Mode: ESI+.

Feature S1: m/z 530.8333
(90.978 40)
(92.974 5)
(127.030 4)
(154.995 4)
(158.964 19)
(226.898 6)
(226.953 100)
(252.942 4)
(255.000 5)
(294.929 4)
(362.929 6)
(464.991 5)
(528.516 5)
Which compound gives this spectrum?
Likely inorganic or metal-containing ion. tR 9.8 min.

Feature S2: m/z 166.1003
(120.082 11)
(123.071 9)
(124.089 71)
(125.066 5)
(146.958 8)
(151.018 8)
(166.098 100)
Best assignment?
Best ion formula, uncertain: C8H12N3O+. This scan alone may not settle the call. tR 9.9 min.

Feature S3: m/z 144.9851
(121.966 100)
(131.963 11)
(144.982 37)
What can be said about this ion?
Best ion formula, uncertain: C5H2N2NaS+. Some main peaks are unassigned, so the spectrum may be mixed. tR 9.9 min.

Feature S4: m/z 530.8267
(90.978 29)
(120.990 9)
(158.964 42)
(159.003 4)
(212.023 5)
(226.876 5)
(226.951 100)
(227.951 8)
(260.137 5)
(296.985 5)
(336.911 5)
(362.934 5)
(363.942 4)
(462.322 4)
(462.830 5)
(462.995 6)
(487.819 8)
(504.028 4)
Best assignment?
Likely inorganic or metal-containing ion. tR 9.9 min.

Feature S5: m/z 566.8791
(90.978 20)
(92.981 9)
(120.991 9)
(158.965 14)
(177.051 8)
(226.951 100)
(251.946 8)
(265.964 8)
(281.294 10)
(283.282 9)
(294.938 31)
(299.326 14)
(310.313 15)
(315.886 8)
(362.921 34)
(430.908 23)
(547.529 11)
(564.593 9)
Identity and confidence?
Likely inorganic or metal-containing ion. This scan alone may not settle the call. tR 9.9 min.

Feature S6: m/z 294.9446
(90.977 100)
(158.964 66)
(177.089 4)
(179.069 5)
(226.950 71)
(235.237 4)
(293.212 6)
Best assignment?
Likely inorganic or metal-containing ion. tR 9.9 min.

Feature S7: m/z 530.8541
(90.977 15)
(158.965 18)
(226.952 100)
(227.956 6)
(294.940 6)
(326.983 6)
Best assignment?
Likely inorganic or metal-containing ion. tR 10.0 min.

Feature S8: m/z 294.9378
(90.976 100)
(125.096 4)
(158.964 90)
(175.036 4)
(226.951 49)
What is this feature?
Likely inorganic or metal-containing ion. tR 10.0 min.

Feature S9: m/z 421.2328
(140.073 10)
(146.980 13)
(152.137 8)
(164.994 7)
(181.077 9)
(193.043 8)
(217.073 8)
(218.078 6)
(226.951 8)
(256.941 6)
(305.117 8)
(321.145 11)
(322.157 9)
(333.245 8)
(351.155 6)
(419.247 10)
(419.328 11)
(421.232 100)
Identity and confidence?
Best ion formula, uncertain: C18H39NaO7P+. This scan alone may not settle the call. tR 10.0 min.

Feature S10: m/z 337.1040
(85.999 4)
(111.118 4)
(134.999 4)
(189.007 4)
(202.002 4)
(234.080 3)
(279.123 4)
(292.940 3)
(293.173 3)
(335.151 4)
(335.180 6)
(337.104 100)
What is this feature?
Best ion formula, uncertain: C18H18NaO5+. This scan alone may not settle the call. tR 10.1 min.

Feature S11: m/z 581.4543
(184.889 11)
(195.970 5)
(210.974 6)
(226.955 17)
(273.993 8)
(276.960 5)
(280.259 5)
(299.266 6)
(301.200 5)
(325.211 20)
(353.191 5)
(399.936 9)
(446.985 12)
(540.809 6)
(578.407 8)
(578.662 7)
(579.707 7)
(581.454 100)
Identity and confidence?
Best ion formula, uncertain: C36H62NaO4+. This scan alone may not settle the call. tR 10.1 min.

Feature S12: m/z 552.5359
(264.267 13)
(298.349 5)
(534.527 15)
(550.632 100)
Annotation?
Best ion formula, uncertain: C35H70NO3+. Some main peaks are unassigned, so the spectrum may be mixed. tR 10.1 min.

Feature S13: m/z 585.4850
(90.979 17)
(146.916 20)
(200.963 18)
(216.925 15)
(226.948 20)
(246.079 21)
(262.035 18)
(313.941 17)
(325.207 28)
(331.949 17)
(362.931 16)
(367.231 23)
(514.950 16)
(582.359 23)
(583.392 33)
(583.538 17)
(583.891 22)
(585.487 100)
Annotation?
Best ion formula, uncertain: C36H66NaO4+. This scan alone may not settle the call. Some main peaks are unassigned, so the spectrum may be mixed. tR 10.1 min.

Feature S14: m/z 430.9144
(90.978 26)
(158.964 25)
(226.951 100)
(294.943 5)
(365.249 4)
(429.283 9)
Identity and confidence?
Likely inorganic or metal-containing ion. tR 10.1 min.

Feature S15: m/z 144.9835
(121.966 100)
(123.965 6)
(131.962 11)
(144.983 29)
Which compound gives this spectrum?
Best ion formula, uncertain: C5H2N2NaS+. This scan alone may not settle the call. Some main peaks are unassigned, so the spectrum may be mixed. tR 10.1 min.

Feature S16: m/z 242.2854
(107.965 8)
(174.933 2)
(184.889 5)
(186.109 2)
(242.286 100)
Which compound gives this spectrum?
Best ion formula, uncertain: C16H36N+. tR 10.1 min.

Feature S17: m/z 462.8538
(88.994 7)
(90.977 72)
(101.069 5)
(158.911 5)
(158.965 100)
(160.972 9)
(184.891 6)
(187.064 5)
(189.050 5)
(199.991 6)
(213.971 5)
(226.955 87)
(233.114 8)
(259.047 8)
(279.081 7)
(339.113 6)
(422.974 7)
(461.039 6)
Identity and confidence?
Likely inorganic or metal-containing ion. tR 10.1 min.

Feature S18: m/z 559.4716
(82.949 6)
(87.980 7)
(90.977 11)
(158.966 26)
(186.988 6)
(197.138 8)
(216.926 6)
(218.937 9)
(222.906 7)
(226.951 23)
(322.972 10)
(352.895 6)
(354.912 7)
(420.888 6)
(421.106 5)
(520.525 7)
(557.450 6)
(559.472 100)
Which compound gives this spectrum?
Best ion formula, uncertain: C36H63O4+. This scan alone may not settle the call. tR 10.2 min.

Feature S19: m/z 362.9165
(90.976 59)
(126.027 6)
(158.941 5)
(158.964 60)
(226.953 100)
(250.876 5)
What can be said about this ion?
Likely inorganic or metal-containing ion. tR 10.2 min.

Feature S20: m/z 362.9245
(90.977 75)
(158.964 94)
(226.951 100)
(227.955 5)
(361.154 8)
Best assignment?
Likely inorganic or metal-containing ion. tR 10.2 min.

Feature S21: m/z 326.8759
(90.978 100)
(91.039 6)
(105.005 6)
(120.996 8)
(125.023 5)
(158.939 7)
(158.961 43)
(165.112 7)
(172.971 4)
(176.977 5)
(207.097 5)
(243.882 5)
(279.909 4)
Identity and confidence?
Probably not a sample metabolite as such: salt cluster ion, C2H4O4Cl2F3Na3K+. This scan alone may not settle the call. tR 10.2 min.

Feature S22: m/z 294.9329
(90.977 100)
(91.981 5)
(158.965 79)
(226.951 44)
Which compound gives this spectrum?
Likely inorganic or metal-containing ion. tR 10.2 min.

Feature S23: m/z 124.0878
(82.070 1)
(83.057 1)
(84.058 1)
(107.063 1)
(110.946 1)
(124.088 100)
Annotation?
Ion C6H10N3+, likely [M+H]+ of C6H9N3; structure open. tR 10.3 min.

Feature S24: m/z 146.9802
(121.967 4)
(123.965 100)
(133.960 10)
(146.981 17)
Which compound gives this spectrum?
Likely inorganic or metal-containing ion. tR 10.3 min.

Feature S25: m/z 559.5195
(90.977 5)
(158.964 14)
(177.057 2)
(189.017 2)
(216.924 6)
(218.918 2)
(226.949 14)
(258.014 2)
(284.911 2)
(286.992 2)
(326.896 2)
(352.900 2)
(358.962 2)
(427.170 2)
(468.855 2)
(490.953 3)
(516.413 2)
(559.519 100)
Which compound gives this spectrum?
Best ion formula, uncertain: C34H68N2NaO2+. Another ion of the same compound would help confirm this. tR 10.3 min.

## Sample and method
Species: Homo sapiens
Acquired on: impact
Material: feces
Extract: ethanol-water (9:1)
Clinical group: healthy
Method: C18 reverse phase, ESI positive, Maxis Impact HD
Time: day 2
Project: Malawi Legume Study
